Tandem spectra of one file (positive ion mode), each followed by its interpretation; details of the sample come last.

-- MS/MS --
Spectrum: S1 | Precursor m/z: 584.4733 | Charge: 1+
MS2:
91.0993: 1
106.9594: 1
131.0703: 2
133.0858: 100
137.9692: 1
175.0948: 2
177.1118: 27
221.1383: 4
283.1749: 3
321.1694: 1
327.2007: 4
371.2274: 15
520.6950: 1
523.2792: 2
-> Best ion formula, uncertain: C30H66NO9+. Class: Organooxygen compounds. Observed at 22.1 min.
Candidates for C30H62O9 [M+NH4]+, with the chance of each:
CCCCCCCCCCCCCCOCCOCCOCCOCCOCCOCCOCCOCCO, p=47%
something else, p=53%

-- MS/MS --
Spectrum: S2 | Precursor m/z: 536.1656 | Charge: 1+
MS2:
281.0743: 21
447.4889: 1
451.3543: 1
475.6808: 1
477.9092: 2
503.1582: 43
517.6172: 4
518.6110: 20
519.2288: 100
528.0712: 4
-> Likely siloxane background ion. This scan alone may not settle the call. Observed at 22.6 min.

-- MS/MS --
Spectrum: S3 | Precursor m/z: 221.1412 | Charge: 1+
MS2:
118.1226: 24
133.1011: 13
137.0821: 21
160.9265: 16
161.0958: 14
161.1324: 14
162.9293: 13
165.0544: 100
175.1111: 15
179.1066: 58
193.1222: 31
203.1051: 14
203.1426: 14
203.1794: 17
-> Low-mass fragments fit 161.1324 C12H17+, 118.1226 C6H16NO+. No confident formula. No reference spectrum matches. Observed at 21.9 min.

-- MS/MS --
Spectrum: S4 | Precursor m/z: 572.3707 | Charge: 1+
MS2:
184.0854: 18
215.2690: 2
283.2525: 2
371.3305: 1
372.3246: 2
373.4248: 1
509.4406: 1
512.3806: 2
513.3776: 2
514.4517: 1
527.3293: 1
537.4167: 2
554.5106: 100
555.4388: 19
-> Ion formula C30H55NO7P+; adduct and structure open. This scan alone may not settle the call. Some main peaks are unassigned, so the spectrum may be mixed. Observed at 20.0 min.

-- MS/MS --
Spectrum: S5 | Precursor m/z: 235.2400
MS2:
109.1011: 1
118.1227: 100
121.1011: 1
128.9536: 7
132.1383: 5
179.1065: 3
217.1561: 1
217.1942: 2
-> The ion at 118.1227 would be the monomer if this is a proton-bound dimer. Low-mass fragments fit 132.1383 C7H18NO+, 118.1227 C6H16NO+. No confident formula. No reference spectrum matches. Observed at 21.5 min.

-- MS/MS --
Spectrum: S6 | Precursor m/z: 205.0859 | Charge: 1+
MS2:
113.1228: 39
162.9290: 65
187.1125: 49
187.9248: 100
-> Best ion formula, uncertain: C12H13O3+. Observed at 21.3 min.

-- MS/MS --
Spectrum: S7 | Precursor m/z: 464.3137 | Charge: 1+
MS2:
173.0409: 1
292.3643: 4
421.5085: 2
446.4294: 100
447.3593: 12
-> Ion formula C23H47NO6P+; adduct and structure open. This scan alone may not settle the call. Some main peaks are unassigned, so the spectrum may be mixed. Observed at 22.3 min.

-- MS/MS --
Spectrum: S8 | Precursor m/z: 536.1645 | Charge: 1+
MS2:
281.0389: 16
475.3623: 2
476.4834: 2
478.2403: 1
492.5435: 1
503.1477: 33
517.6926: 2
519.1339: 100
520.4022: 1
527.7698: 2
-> Likely siloxane background ion. This scan alone may not settle the call. Observed at 20.3 min.

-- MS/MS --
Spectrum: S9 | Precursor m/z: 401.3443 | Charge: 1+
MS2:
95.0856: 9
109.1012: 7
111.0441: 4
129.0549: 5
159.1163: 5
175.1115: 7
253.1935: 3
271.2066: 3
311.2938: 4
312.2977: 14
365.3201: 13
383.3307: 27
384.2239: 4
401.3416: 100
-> Low-mass fragments fit 159.1163 C12H15+, 109.1012 C8H13+, 95.0856 C7H11+. No confident formula. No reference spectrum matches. Observed at 22.0 min.

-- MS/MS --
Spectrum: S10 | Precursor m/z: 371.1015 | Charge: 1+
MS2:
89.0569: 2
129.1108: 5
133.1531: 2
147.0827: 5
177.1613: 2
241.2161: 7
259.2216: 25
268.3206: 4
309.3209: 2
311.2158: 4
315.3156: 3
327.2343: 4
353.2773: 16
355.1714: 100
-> Likely siloxane background ion. This scan alone may not settle the call. Observed at 20.6 min.

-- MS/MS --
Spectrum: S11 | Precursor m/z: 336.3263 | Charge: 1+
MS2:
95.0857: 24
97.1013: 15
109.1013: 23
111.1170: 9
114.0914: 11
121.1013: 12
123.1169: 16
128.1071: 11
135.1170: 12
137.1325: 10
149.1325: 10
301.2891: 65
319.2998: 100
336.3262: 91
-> Losses from the precursor: NH3 to 319.2998, H2O + NH3 to 301.2891. A weak lead: FA 22:2 amide, C22H41NO, [M+H]+. Observed at 20.6 min.

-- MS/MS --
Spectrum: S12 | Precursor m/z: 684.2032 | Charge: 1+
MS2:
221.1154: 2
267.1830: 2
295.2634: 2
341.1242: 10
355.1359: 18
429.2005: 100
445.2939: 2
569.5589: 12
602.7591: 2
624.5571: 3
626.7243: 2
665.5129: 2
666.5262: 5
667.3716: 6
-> Likely siloxane background ion. This scan alone may not settle the call. Observed at 22.3 min.

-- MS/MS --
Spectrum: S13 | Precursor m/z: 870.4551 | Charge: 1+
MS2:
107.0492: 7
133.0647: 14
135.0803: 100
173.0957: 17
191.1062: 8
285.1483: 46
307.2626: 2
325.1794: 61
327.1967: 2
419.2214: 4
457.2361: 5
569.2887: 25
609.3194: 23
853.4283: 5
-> Ion C54H64NO9+, likely [M+NH4]+ of C54H60O9; structure open. Observed at 20.9 min.
Candidates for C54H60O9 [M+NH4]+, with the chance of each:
CC1(C)c2ccc(cc2)OCC(O)COc2ccc(cc2)C(C)(C)c2ccc(cc2)OCC(O)COc2ccc(cc2)C(C)(C)c2ccc(cc2)OCC(O)COc2ccc1cc2, p=16%
CC(C)(c1ccc(O)cc1)c1ccc(OCC(O)COc2ccc(C(C)(C)c3ccc(OCC(O)COc4ccc(C(C)(C)c5ccc(OCC6CO6)cc5)cc4)cc3)cc2)cc1 (in silico), p=6%
C=C(C)c1ccccc1OCC(O)COc1ccc(C(C)(C)c2ccc(OCC(O)COc3ccc(C(C)(C)c4ccc(OCC(O)COc5ccccc5)cc4)cc3)cc2)cc1 (in silico), p=3%
something else, p=75%

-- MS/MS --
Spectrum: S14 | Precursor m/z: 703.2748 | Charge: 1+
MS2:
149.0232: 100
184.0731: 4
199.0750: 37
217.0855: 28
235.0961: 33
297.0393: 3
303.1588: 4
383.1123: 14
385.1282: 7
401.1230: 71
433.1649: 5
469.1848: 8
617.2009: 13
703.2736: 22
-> Formula candidates: C39H43O12+, score 0.16. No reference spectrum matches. Observed at 21.1 min.

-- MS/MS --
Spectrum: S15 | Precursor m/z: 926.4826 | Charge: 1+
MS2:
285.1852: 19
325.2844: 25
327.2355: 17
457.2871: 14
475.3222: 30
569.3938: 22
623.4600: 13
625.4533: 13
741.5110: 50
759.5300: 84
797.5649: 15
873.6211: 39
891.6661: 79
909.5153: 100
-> Ion formula C57H68NO10+; adduct and structure open. This scan alone may not settle the call. Some main peaks are unassigned, so the spectrum may be mixed. Observed at 21.1 min.

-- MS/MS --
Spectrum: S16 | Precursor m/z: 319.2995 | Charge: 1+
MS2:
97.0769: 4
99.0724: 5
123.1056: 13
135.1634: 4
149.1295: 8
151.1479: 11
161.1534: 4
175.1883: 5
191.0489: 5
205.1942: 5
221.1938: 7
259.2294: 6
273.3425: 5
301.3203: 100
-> Ion formula C22H39O+; adduct and structure open. This scan alone may not settle the call. Some main peaks are unassigned, so the spectrum may be mixed. Observed at 20.6 min.

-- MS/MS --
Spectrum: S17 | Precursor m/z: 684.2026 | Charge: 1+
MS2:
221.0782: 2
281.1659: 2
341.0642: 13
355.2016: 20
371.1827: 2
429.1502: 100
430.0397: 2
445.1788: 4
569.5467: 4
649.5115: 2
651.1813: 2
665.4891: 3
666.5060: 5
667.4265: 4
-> Likely siloxane background ion. This scan alone may not settle the call. Observed at 21.1 min.

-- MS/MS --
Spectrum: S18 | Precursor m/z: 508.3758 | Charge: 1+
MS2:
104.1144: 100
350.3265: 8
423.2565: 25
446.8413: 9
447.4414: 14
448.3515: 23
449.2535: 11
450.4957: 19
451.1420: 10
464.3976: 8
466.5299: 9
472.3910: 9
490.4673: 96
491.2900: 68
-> Best ion formula, uncertain: C26H55NO6P+. Some main peaks are unassigned, so the spectrum may be mixed. Observed at 22.1 min.

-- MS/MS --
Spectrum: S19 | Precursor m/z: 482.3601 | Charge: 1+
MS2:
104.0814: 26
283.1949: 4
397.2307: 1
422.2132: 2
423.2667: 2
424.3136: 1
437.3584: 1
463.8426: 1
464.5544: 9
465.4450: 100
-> Ion formula C24H53NO6P+; adduct and structure open. This scan alone may not settle the call. Some main peaks are unassigned, so the spectrum may be mixed. Observed at 21.2 min.

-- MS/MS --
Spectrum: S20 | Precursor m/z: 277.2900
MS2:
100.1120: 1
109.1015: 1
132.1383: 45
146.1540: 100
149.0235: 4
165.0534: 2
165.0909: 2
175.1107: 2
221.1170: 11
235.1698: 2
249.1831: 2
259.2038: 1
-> No confident formula. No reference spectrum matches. Observed at 22.4 min.

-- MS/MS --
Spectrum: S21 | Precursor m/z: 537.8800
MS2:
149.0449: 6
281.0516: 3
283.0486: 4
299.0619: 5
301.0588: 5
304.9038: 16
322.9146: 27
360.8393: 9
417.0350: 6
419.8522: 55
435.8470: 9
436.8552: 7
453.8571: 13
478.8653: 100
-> Likely inorganic or metal-containing ion. Observed at 22.2 min.

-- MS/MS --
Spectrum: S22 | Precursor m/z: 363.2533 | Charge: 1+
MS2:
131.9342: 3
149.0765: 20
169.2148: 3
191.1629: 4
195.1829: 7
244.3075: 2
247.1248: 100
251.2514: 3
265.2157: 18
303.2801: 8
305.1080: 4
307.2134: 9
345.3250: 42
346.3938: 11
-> Ion formula C22H35O4+; adduct and structure open. This scan alone may not settle the call. Some main peaks are unassigned, so the spectrum may be mixed. Observed at 20.5 min.

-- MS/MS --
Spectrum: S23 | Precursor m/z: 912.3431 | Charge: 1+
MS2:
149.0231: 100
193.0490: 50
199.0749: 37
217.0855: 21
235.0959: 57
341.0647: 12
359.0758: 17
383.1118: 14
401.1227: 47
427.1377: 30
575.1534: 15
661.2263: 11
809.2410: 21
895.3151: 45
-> Losses from the precursor: NH3 to 895.3151. Ion C49H54NO16+, likely [M+NH4]+ of C49H50O16; structure open. Observed at 21.2 min.

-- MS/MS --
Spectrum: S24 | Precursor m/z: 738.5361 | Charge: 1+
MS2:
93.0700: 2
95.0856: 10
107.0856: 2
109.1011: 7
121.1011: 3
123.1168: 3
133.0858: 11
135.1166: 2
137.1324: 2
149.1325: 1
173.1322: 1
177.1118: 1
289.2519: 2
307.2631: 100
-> [M+NH4]+ of C38H72O12; a weak lead is CCCCCC=CCC=CCCCCCCCC(=O)OCCOCCOCCOCCOCCOCCOCCOCCOCCOCCO or something close to it. Observed at 21.3 min.
Candidates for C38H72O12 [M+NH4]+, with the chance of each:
CCCCCC=CCC=CCCCCCCCC(=O)OCCOCCOCCOCCOCCOCCOCCOCCOCCOCCO, p=69%
something else, p=31%

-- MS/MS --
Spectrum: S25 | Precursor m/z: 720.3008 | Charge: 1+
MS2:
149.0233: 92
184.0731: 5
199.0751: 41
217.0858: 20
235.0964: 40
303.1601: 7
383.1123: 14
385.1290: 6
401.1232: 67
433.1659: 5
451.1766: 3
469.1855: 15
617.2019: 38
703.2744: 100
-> Losses from the precursor: NH3 to 703.2744. Best ion formula, uncertain: C39H46NO12+. Observed at 21.1 min.

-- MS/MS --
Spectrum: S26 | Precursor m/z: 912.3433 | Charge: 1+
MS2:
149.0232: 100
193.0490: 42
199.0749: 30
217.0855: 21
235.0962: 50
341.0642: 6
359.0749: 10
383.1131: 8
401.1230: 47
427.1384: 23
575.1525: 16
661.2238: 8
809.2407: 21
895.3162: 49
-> Losses from the precursor: NH3 to 895.3162. Ion C49H54NO16+, likely [M+NH4]+ of C49H50O16; structure open. Observed at 22.3 min.

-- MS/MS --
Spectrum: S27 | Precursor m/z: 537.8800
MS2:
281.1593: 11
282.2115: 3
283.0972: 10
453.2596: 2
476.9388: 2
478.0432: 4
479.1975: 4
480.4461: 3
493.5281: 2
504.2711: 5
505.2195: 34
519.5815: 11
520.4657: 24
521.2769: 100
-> Likely inorganic or metal-containing ion. This scan alone may not settle the call. Observed at 21.0 min.

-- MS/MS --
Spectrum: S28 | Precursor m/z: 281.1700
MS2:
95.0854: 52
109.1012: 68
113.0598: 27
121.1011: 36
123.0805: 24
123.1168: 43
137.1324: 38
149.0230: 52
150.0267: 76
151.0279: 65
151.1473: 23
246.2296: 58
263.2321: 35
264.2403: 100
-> Best ion formula, uncertain: C14H26NaO4+. This spectrum alone may not be enough to confirm it. Observed at 21.8 min.

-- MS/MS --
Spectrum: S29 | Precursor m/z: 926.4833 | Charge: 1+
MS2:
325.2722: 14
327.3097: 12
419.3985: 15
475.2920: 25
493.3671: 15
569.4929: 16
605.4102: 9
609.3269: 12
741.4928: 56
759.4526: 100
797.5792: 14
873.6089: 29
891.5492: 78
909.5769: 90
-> Ion formula C57H68NO10+; adduct and structure open. This scan alone may not settle the call. Some main peaks are unassigned, so the spectrum may be mixed. Observed at 20.1 min.

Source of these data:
Organism: Mus musculus; MERS coronavirus
Acquired on: LTQ Orbitrap Velos
Treatment: icMERS-CoV MA1 infection, 5x10^4 pfu
Dose: 5x10^4 pfu
Strain: C57BL/6J-hDPP4
Time: day 7
Method: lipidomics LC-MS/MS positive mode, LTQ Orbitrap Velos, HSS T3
Material: lung
Data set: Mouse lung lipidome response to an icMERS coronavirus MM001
